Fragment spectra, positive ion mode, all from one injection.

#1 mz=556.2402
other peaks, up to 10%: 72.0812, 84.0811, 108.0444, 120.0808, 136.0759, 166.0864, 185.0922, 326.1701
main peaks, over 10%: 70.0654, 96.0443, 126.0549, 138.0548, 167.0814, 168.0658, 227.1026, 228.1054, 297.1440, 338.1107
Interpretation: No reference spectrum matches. No confident formula. By mass alone: 120.0808 C8H10N+, 84.0811 C5H10N+, 72.0812 C4H10N+, 70.0654 C4H8N+. Observed at 33 s.

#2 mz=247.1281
other peaks, up to 10%: 70.0655 [C4H8N+], 84.0445 [C4H6NO+], 87.0998, 98.0601 [C5H8NO+], 116.0706 [C5H10NO2+], 129.1022 [C6H13N2O+], 130.0498 [C5H8NO3+], 143.1178 [C7H15N2O+], 147.1128 [C6H15N2O2+], 183.1129 [C9H15N2O2+ loss of CH2O2 + H2O], 229.1182 [C10H17N2O4+ loss of H2O], 247.1293 [precursor]
main peaks, over 10%: 72.0811 [C4H10N+], 84.0809 [C5H10N+], 86.0965 [C5H12N+], 130.0863 [C6H12NO2+], 133.0607 [C4H9N2O3+], 148.0604 [C5H10NO4+ loss of C5H9NO]
Interpretation: C10H19N2O5+; most likely C10H18N2O5 as [M+H]+. No structure assigned. Observed at 22 s.
Chance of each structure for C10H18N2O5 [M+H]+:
- Ile-Asp, CCC(C)C(N)C(=O)NC(CC(=O)O)C(=O)O 13%
- Leu-Asp, CC(C)CC(N)C(=O)NC(CC(=O)O)C(=O)O 11%
- Asp-Ile, CCC(C)C(NC(=O)C(N)CC(=O)O)C(=O)O 7%
- other 69%

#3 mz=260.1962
other peaks, up to 10%: 70.0654 [C4H8N+], 114.0662 [C4H8N3O+], 116.0705 [C5H10NO2+], 143.1178 [C7H15N2O+], 148.0606, 215.1392 [C10H19N2O3+ loss of C2H7N], 243.1341, 243.1702 [C12H23N2O3+ loss of NH3]
main peaks, over 10%: 72.0811 [C4H10N+], 84.0445 [C4H6NO+], 84.0809 [C5H10N+], 86.0965 [C5H12N+], 129.1022 [C6H13N2O+], 130.0498 [C5H8NO3+], 130.0862 [C6H12NO2+], 147.0764 [C5H11N2O3+], 147.1127 [C6H15N2O2+], 260.1965 [precursor]
Interpretation: [M+H]+ of C12H25N3O3; probably H-Lys-Leu-OH, CC(C)CC(NC(=O)C(N)CCCCN)C(=O)O or a near isomer. Observed at 22 s.
Chance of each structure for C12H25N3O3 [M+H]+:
- Lysyl-Isoleucine, CCC(C)C(NC(=O)C(N)CCCCN)C(=O)O 9%
- isoleucyl-lysine, CCC(C)C(N)C(=O)NC(CCCCN)C(=O)O 5%
- H-Lys-Leu-OH, CC(C)CC(NC(=O)C(N)CCCCN)C(=O)O 5%
- 6-amino-2-(2-aminohexanoylamino)hexanoic acid, CCCCC(N)C(=O)NC(CCCCN)C(=O)O 3%
- other 78%

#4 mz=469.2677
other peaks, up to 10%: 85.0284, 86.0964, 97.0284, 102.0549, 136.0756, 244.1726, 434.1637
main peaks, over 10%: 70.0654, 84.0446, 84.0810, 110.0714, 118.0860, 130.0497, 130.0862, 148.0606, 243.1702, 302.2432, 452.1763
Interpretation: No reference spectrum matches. No confident formula. By mass alone: 130.0497 C5H8NO3+, 118.0860 C5H12NO2+, 102.0549 C4H8NO2+, 86.0964 C5H12N+, 85.0284 C4H5O2+, 84.0810 C5H10N+, 84.0446 C4H6NO+, 70.0654 C4H8N+. Observed at 21 s.

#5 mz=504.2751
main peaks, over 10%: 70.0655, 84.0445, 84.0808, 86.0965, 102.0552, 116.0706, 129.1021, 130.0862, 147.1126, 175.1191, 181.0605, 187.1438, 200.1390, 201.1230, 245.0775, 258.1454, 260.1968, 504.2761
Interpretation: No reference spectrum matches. No confident formula. By mass alone: 147.1126 C6H15N2O2+, 116.0706 C5H10NO2+, 102.0552 C4H8NO2+, 86.0965 C5H12N+, 84.0808 C5H10N+, 84.0445 C4H6NO+, 70.0655 C4H8N+. Observed at 25 s.

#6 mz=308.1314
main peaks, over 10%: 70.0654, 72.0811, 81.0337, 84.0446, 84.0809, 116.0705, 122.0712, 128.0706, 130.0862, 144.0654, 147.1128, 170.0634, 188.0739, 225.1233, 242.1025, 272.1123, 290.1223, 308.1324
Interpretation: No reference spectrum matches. Formula candidates: C16H22NO3S+ (score 0.54, explains 71%). The first would be C16H21NO3S as [M+H]+. If C16H22NO3S+: assigned ions: 290.1223 C16H20NO2S+, 188.0739 C8H14NO2S+, 170.0634 C8H12NOS+, 144.0654 C6H10NO3+, 130.0862 C6H12NO2+, 128.0706 C6H10NO2+, 116.0705 C5H10NO2+, 84.0809 C5H10N+, 84.0446 C4H6NO+, 81.0337 C5H5O+, 72.0811 C4H10N+, 70.0654 C4H8N+. Mass differences fit H2O to 290.1223. Observed at 18 s.

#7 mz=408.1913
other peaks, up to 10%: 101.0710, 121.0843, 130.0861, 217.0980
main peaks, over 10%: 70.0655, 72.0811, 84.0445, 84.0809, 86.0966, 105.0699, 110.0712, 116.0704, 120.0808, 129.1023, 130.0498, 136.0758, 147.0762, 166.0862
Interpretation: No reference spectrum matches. Formula candidates: C23H26N3O4+ (score 0.55, explains 97%). The first would be C23H25N3O4 as [M+H]+. If C23H26N3O4+: fragments: 217.0980 C12H13N2O2+, 166.0862 C9H12NO2+, 147.0762 C5H11N2O3+, 136.0758 C8H10NO+, 130.0861 C6H12NO2+, 130.0498 C5H8NO3+, 129.1023 C6H13N2O+, 120.0808 C8H10N+, 116.0704 C5H10NO2+, 110.0712 C5H8N3+, 105.0699 C8H9+, 101.0710 C4H9N2O+, 86.0966 C5H12N+, 84.0809 C5H10N+, 84.0445 C4H6NO+, 72.0811 C4H10N+, 70.0655 C4H8N+. Observed at 32 s.

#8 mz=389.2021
main peaks, over 10%: 70.0655 [C4H8N+], 72.0810 [C4H10N+], 84.0445 [C4H6NO+], 84.0809 [C5H10N+], 86.0965 [C5H12N+], 102.0550 [C4H8NO2+], 110.0712 [C5H8N3+], 120.0808 [C8H10N+], 129.0657 [C5H9N2O2+], 130.0499 [C5H8NO3+], 147.0763 [C5H11N2O3+], 148.0604 [C5H10NO4+], 166.0863 [C9H12NO2+], 196.1444 [C10H18N3O+], 197.1283 [C10H17N2O2+], 215.1392 [C10H19N2O3+], 259.0919 [C10H15N2O6+], 371.1918 [C16H27N4O6+ loss of H2O]
Interpretation: [M+H]+ of C16H28N4O7; a weak lead is Leu-Glu-Gln, CC(C)CC(N)C(=O)NC(CCC(=O)O)C(=O)NC(CCC(N)=O)C(=O)O or something close to it. Observed at 31 s.

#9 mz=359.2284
other peaks, up to 10%: 70.0654 [C4H8N+], 84.0445 [C4H6NO+], 84.0809 [C5H10N+], 101.0710 [C4H9N2O+], 110.0714, 116.0707, 129.1021, 131.0534, 147.1126, 148.0800, 186.1683, 213.1599 [C11H21N2O2+]
main peaks, over 10%: 72.0810 [C4H10N+], 86.0965 [C5H12N+], 130.0499 [C5H8NO3+], 147.0764 [C5H11N2O3+], 185.1648 [C10H21N2O+], 260.1602 [C11H22N3O4+ loss of C5H9NO]
Interpretation: C16H31N4O5+; most likely C16H30N4O5 as [M+H]+. No structure assigned. Class: Polypeptides. Observed at 33 s.
Chance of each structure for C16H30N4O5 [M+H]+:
- Val-Leu-Gln, CC(C)CC(NC(=O)C(N)C(C)C)C(=O)NC(CCC(N)=O)C(=O)O 21%
- Val-Ile-Gln, CCC(C)C(NC(=O)C(N)C(C)C)C(=O)NC(CCC(N)=O)C(=O)O 12%
- other 67%

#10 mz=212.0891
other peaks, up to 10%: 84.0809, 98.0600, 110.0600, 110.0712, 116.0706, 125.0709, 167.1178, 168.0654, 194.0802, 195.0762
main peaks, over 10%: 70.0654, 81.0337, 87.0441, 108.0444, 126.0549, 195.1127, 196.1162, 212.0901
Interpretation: Ion formula C8H15NNaO4+; adduct and structure open. This ion alone may not settle the call. Observed at 21 s.

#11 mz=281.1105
other peaks, up to 10%: 84.0446 [C4H6NO+], 116.0705 [C5H10NO2+], 121.0842, 123.0792
main peaks, over 10%: 70.0655 [C4H8N+], 72.0811 [C4H10N+], 84.0809 [C5H10N+], 86.0965 [C5H12N+], 87.0442 [C4H7O2+], 110.0712, 114.0661, 120.0808 [C8H10N+], 129.1020 [C6H13N2O+], 130.0862 [C6H12NO2+], 168.1134, 169.0585, 195.1126 [C10H15N2O2+ loss of C3H2O3], 281.1097
Interpretation: [M+H]+ of C13H16N2O5; a weak lead is H-phe-asp-oh, NC(Cc1ccccc1)C(=O)NC(CC(=O)O)C(=O)O or something close to it. Observed at 33 s.
Chance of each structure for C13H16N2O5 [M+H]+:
- H-phe-asp-oh, NC(Cc1ccccc1)C(=O)NC(CC(=O)O)C(=O)O 64%
- other 36%

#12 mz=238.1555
main peaks, over 10%: 58.0656 [C3H8N+], 70.0654 [C4H8N+], 72.0811 [C4H10N+], 84.0809 [C5H10N+], 86.0965 [C5H12N+], 101.1073 [C5H13N2+], 130.0864 [C6H12NO2+], 136.0757 [C8H10NO+], 146.0600 [C9H8NO+ loss of C3H12N2O], 150.0550 [C8H8NO2+ loss of C4H12N2], 165.0546, 175.1192, 176.0706, 179.0565, 182.0811, 193.0969 [C10H13N2O2+ loss of C2H7N], 224.0904, 238.1564 [precursor]
Interpretation: C12H20N3O2+; most likely C12H19N3O2 as [M+H]+. No structure assigned. Observed at 26 s.

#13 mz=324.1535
main peaks, over 10%: 60.0561, 70.0654 [C4H8N+], 72.0810 [C4H10N+], 74.0604 [C3H8NO+], 84.0445 [C4H6NO+], 84.0809 [C5H10N+], 86.0965 [C5H12N+], 110.0712 [C5H8N3+], 120.0808 [C8H10N+], 127.0867 [C6H11N2O+], 130.0862 [C6H12NO2+], 146.0602 [C9H8NO+], 176.1069 [C11H14NO+], 177.0870 [C6H13N2O4+], 221.1286 [C12H17N2O2+], 264.1346 [C13H18N3O3+ loss of C2H4O2], 307.1267, 324.1521 [precursor]
Interpretation: [M+H]+ of C15H21N3O5; a weak lead is Phe-Ala-Ser, CC(NC(=O)C(N)Cc1ccccc1)C(=O)NC(CO)C(=O)O or something close to it. Observed at 36 s.

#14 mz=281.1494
other peaks, up to 10%: 60.0812 [C3H10N+], 87.0441 [C4H7O2+], 114.0661, 129.1023 [C6H13N2O+], 130.0863 [C6H12NO2+], 134.0598 [C8H8NO+], 136.0758 [C8H10NO+], 169.0584, 182.0811 [C9H12NO3+ loss of C5H9NO]
main peaks, over 10%: 70.0655 [C4H8N+], 72.0811 [C4H10N+], 84.0809 [C5H10N+], 86.0965 [C5H12N+], 120.0808 [C8H10N+], 123.0791, 195.1126 [C10H15N2O2+ loss of C4H6O2], 235.1439 [C13H19N2O2+ loss of CH2O2], 281.1492 [precursor]
Interpretation: [M+H]+ of C14H20N2O4; a weak lead is Val-Tyr, CC(C)C(N)C(=O)NC(Cc1ccc(O)cc1)C(=O)O or something close to it. Observed at 35 s.
Chance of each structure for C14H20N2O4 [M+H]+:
- Val-Tyr, CC(C)C(N)C(=O)NC(Cc1ccc(O)cc1)C(=O)O 69%
- other 31%

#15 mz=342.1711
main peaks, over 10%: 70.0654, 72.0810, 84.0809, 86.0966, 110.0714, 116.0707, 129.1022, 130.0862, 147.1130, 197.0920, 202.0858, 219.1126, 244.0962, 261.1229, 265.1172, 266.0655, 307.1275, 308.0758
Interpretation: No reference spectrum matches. No confident formula. By mass alone: 116.0707 C5H10NO2+, 86.0966 C5H12N+, 84.0809 C5H10N+, 72.0810 C4H10N+, 70.0654 C4H8N+. Observed at 27 s.

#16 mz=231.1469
other peaks, up to 10%: 70.0654 [C4H8N+], 72.0810 [C4H10N+], 86.0965 [C5H12N+], 100.0756 [C5H10NO+], 114.0915, 115.0390, 115.0696, 118.0862 [C5H12NO2+], 128.1069 [C7H14NO+], 129.1021, 130.0861, 171.0224, 189.1233 [C8H17N2O3+ loss of CH2N2]
main peaks, over 10%: 84.0809 [C5H10N+], 114.0662 [C4H8N3O+], 126.0913 [C7H12NO+], 231.1451 [precursor]
Interpretation: C9H19N4O3+; most likely C9H18N4O3 as [M+H]+. No structure assigned. This scan alone may not settle the call. Observed at 31 s.
Chance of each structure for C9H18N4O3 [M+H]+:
- CC(C)C(NC(=O)CN(C)C(=N)N)C(=O)O 30%
- CC(NC(=N)N)C(=O)NC(C(=O)O)C(C)C (in silico) 6%
- other 64%

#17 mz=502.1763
other peaks, up to 10%: 69.0339 [C4H5O+], 70.0655, 86.0966, 113.0595 [C6H9O2+], 127.0392 [C6H7O3+], 172.0687, 287.0751
main peaks, over 10%: 71.0130 [C3H3O2+], 83.0493 [C5H7O+], 84.0809, 85.0285 [C4H5O2+], 111.0441 [C6H7O2+], 117.0183 [C4H5O4+], 143.0701 [C7H11O3+], 157.0496 [C7H9O4+], 171.0652 [C8H11O4+], 175.0601 [C7H11O5+], 189.0757 [C8H13O5+]
Interpretation: Ion formula probably C18H32NO15+. Observed at 21 s.

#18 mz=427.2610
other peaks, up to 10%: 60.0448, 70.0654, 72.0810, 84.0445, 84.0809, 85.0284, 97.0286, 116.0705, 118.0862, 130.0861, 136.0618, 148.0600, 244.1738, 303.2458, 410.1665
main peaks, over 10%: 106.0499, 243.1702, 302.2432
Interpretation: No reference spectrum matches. No confident formula. By mass alone: 118.0862 C5H12NO2+, 106.0499 C3H8NO3+, 85.0284 C4H5O2+, 84.0809 C5H10N+, 60.0448 C2H6NO+. Observed at 19 s.

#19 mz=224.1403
main peaks, over 10%: 70.0655 [C4H8N+], 72.0811 [C4H10N+], 74.0603 [C3H8NO+], 84.0445 [C4H6NO+], 84.0809 [C5H10N+], 86.0965 [C5H12N+], 87.0442 [C4H7O2+], 93.0700 [C7H9+], 95.0604 [C5H7N2+], 110.0601 [C6H8NO+], 129.1022 [C6H13N2O+ loss of C5H5NO], 130.0863 [C6H12NO2+ loss of C5H6N2], 136.0757 [C8H10NO+ loss of C3H8N2O], 147.1128 [C6H15N2O2+ loss of C5H3N], 151.1230 [C9H15N2+ loss of C2H3NO2], 165.0544, 178.1339 [C10H16N3+ loss of CH2O2], 224.1389 [precursor]
Interpretation: C11H18N3O2+; most likely C11H17N3O2 as [M+H]+. No structure assigned. Observed at 22 s.
Chance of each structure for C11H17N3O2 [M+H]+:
- CC(C)CC1NC(C(=O)O)Cc2[nH]cnc21 35%
- 2-(cyclopentylamino)-3-(1H-imidazol-5-yl)propanoic acid, O=C(O)C(Cc1cnc[nH]1)NC1CCCC1 3%
- CCCCC1NC(C(=O)O)Cc2[nH]cnc21 (in silico) 3%
- other 59%

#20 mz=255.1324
main peaks, over 10%: 70.0655 [C4H8N+], 84.0809 [C5H10N+], 87.0442 [C4H7O2+], 109.0761 [C6H9N2+], 110.0713, 114.0662, 123.0553 [C6H7N2O+], 124.0393 [C6H6NO2+], 126.0219, 126.0550 [C6H8NO2+], 130.0863 [C6H12NO2+], 136.0759 [C8H10NO+], 140.0816, 153.0659 [C7H9N2O2+], 210.1092, 220.0626, 238.0716, 255.1339 [precursor]
Interpretation: Ion formula probably C12H19N2O4+. Observed at 22 s.

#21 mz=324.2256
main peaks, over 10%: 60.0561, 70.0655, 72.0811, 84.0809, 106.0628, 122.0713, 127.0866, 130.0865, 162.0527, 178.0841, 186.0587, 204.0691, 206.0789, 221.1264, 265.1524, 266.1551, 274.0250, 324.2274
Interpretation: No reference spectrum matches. No confident formula. Mass differences fit C3H9N to 265.1524. By mass alone: 84.0809 C5H10N+, 72.0811 C4H10N+, 70.0655 C4H8N+. Observed at 17 s.

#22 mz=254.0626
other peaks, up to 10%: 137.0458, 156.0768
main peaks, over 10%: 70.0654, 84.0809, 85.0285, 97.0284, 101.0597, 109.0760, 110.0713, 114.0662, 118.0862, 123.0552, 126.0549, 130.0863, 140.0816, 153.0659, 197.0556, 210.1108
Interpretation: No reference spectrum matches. No confident formula. By mass alone: 118.0862 C5H12NO2+, 85.0285 C4H5O2+, 84.0809 C5H10N+, 70.0654 C4H8N+. Observed at 20 s.

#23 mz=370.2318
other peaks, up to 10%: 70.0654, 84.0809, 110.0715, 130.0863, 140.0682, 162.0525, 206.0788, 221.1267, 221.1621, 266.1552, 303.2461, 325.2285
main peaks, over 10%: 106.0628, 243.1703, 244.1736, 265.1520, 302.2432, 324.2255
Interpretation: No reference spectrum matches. No confident formula. Mass differences fit CH2O2 to 324.2255. By mass alone: 84.0809 C5H10N+. Observed at 17 s.

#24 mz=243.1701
other peaks, up to 10%: 60.0812 [C3H10N+], 70.0654 [C4H8N+], 72.0810 [C4H10N+], 106.9506, 128.1070 [C7H14NO+], 184.0966 [C9H14NO3+ loss of C3H9N], 190.9887, 200.9729, 226.0685
main peaks, over 10%: 84.0809 [C5H10N+], 100.0757 [C5H10NO+], 112.0505, 114.0914 [C6H12NO+], 153.1022 [C8H13N2O+ loss of C4H10O2], 218.9838, 219.9849, 220.9816, 243.1703 [precursor]
Interpretation: Ion formula probably C12H23N2O3+. Observed at 16 s.

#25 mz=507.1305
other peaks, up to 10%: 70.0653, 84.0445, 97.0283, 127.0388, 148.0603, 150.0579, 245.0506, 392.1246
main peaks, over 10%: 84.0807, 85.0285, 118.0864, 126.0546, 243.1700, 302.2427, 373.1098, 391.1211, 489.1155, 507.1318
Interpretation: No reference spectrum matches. No confident formula. By mass alone: 118.0864 C5H12NO2+, 85.0285 C4H5O2+, 84.0807 C5H10N+, 84.0445 C4H6NO+, 70.0653 C4H8N+. Observed at 20 s.

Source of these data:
Organism or sample type: Mus musculus
Acquired on: Q Exactive
Preparation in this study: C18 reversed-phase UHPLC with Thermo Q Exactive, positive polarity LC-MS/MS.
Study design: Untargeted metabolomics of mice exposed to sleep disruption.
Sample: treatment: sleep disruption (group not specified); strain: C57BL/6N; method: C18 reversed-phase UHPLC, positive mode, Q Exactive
Title: ONR MouseStudy
Keywords: Sleep disruption
